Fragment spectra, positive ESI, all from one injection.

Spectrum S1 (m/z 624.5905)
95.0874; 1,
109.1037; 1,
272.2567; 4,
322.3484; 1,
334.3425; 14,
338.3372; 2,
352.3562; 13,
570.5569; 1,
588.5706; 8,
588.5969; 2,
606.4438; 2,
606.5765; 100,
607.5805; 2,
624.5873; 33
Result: Best ion formula, uncertain: C39H78NO4+. A better scan would help confirm this. It comes off at 734 s.

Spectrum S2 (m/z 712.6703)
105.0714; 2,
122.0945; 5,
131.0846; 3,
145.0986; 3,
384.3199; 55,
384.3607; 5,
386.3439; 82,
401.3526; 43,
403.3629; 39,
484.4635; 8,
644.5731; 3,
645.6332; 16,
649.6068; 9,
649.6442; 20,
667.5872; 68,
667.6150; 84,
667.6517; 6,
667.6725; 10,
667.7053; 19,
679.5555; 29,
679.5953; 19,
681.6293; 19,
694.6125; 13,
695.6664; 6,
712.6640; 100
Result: Neutral losses: CH5N to 681.6293, C2H7N to 667.6150. No confident formula. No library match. It comes off at 712 s.

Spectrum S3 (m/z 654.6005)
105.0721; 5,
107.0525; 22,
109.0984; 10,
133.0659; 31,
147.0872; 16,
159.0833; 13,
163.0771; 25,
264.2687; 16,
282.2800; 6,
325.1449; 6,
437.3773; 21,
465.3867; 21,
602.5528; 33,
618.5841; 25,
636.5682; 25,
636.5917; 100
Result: A weak lead: Cer 40:1;O4, C40H79NO5, [M+H]+. (p = 0.55). It comes off at 713 s.
Peak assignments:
264.2687: C18H34N+
282.2800: C18H36NO+
602.5528: C39H72NO3+ (CH8O2 lost)
618.5841: C40H76NO3+ (2 H2O lost)
636.5917: C40H78NO4+ (H2O lost)

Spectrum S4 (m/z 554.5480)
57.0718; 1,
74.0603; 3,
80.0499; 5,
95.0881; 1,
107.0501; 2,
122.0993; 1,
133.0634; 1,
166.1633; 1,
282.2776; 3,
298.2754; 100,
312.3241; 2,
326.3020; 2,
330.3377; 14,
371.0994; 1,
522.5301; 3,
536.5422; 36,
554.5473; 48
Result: Likely formula C35H71NO3 ([M+H]+, ion C35H72NO3+). (p = 0.83). It comes off at 710 s.
Peak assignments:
80.0499: C5H6N+
298.2754: C18H36NO2+
330.3377: C20H44NO2+
536.5422: C35H70NO2+ (H2O lost)
554.5473: precursor

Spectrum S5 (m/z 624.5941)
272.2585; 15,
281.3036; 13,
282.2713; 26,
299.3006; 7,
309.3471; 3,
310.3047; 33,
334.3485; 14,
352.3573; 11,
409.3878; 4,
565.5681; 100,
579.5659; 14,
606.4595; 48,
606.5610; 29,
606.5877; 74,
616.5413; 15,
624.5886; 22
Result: Best ion formula, uncertain: C39H78NO4+. A better scan would help confirm this. Much of the strong signal is not assigned to this ion. It comes off at 726 s.

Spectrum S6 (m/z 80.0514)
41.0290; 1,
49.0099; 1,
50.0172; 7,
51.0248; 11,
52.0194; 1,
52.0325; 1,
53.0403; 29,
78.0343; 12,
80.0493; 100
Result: Composition C5H6N+; not identified further. It comes off at 706 s.

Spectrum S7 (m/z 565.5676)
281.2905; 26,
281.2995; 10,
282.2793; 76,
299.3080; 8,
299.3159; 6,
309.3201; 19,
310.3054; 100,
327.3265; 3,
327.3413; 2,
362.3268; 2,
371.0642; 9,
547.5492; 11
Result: Best ion formula, uncertain: C36H73N2O2+. The call may need more than this one scan. It comes off at 725 s.

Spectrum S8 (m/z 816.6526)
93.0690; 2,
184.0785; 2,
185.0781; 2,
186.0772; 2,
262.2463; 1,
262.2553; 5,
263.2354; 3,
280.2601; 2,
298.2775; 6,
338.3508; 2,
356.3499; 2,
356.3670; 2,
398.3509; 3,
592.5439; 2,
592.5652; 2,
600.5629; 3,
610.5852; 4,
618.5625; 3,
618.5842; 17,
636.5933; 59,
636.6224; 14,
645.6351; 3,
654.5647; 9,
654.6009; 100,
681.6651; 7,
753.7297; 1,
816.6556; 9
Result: A weak lead: HexCer 40:1;O4, C46H89NO10, [M+H]+. (p = 0.60). It comes off at 715 s.
Peak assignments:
618.5842: C40H76NO3+
636.5933: C40H78NO4+
636.6224: C45H80O+•
654.5647: C39H76NO6+
654.6009: C40H80NO5+
816.6556: precursor

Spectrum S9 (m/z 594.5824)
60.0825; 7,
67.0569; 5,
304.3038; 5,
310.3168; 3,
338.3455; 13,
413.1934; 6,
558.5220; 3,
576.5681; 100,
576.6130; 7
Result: Best ion formula, uncertain: C38H76NO3+. (p = 0.78). It comes off at 713 s.
Peak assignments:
576.5681: C38H74NO2+ (H2O lost)

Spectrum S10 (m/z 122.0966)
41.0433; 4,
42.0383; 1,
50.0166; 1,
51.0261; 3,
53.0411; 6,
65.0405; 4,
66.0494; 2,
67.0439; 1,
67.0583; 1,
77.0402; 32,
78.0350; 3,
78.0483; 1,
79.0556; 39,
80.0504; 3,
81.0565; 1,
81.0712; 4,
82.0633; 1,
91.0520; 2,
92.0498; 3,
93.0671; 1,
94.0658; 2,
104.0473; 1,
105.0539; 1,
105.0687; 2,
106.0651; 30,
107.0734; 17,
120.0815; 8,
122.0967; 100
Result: Best ion formula, uncertain: C8H12N+. The call may need more than this one scan. It comes off at 714 s.

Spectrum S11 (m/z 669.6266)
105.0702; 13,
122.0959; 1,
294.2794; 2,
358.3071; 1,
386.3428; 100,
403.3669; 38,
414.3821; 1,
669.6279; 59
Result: [M+H]+ of C44H80N2O2; a weak lead is CCCCCCCCCCCCCCCCCC(=O)NCc1cccc(CNC(=O)CCCCCCCCCCCCCCCCC)c1 or something close to it. (p = 0.60). It comes off at 742 s.
Peak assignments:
105.0702: C8H9+
386.3428: C26H44NO+
403.3669: C26H47N2O+
669.6279: precursor
Ranked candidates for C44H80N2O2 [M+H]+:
CCCCCCCCCCCCCCCCCC(=O)NCc1cccc(CNC(=O)CCCCCCCCCCCCCCCCC)c1, p=0.60
something else, p=0.40

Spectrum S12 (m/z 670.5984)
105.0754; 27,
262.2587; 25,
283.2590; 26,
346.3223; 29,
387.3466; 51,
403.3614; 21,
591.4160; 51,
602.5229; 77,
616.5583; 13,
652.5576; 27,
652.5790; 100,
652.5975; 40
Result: Best ion formula, uncertain: C40H80NO6+. It comes off at 711 s.

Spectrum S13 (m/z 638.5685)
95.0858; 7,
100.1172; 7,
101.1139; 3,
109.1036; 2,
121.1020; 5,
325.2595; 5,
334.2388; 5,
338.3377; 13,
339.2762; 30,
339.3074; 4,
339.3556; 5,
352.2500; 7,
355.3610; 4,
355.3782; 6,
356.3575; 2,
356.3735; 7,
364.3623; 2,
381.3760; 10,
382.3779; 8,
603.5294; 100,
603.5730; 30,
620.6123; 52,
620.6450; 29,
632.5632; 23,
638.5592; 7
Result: Best ion formula, uncertain: C39H76NO5+. It comes off at 713 s.

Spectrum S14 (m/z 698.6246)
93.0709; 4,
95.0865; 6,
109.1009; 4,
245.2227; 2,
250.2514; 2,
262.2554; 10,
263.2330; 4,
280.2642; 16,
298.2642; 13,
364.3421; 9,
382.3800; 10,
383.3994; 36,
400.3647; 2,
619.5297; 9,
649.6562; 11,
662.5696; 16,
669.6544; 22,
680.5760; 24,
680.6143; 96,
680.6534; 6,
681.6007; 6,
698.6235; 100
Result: Best ion formula, uncertain: C42H84NO6+. A better scan would help confirm this. (p = 0.80). It comes off at 746 s.
Peak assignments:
95.0865: C7H11+
280.2642: C18H34NO+
298.2642: C22H34+•
680.6143: C42H82NO5+ (H2O lost)
681.6007: C42H81O6+ (NH3 lost)
698.6235: precursor

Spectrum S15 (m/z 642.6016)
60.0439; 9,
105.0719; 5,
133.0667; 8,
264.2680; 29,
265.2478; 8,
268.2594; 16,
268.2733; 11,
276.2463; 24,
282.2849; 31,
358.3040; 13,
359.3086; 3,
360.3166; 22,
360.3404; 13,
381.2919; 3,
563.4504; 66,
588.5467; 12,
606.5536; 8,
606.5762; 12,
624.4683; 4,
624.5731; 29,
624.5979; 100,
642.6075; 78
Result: Best ion formula, uncertain: C39H80NO5+. A better scan would help confirm this. It comes off at 739 s.

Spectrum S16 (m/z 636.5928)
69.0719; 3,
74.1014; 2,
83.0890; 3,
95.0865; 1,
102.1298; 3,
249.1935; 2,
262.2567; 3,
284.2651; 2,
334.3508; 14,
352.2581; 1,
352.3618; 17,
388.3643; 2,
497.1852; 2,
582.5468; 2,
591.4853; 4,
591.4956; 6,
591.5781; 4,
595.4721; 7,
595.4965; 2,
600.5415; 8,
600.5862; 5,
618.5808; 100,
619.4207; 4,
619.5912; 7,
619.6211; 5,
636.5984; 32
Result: Best ion formula, uncertain: C40H78NO4+. A better scan would help confirm this. (p = 0.72). It comes off at 749 s.
Peak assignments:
618.5808: C40H76NO3+ (H2O lost)
636.5984: precursor

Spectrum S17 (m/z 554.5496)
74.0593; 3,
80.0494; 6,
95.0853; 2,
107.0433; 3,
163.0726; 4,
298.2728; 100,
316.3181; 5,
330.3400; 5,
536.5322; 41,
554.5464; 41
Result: Likely formula C35H71NO3 ([M+H]+, ion C35H72NO3+). (p = 0.84). It comes off at 712 s.
Peak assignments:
80.0494: C5H6N+
298.2728: C18H36NO2+
554.5464: precursor

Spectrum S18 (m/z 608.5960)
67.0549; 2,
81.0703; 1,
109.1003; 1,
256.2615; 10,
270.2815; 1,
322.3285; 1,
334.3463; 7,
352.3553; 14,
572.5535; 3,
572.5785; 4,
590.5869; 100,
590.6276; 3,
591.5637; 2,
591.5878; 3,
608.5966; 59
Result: A weak lead: Cer 39:1;O2, C39H77NO3, [M+H]+. (p = 0.59). It comes off at 742 s.
Peak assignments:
334.3463: C23H44N+
352.3553: C23H46NO+
590.5869: C39H76NO2+ (H2O lost)
608.5966: precursor

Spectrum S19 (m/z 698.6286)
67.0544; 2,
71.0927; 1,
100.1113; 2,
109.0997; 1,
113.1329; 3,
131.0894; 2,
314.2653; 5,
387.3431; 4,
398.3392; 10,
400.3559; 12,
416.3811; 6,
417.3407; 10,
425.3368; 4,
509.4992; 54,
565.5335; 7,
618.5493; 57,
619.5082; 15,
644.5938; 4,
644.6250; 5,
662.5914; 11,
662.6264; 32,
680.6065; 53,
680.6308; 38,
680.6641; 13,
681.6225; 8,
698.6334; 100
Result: Best ion formula, uncertain: C42H84NO6+. It comes off at 727 s.

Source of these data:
Source given for the study: unidentified soil organisms
Instrument: TripleTOF 5600
Method: positive mode, TripleTOF 5600
Material: soil
Data set: Nitrogen deposition soil samples
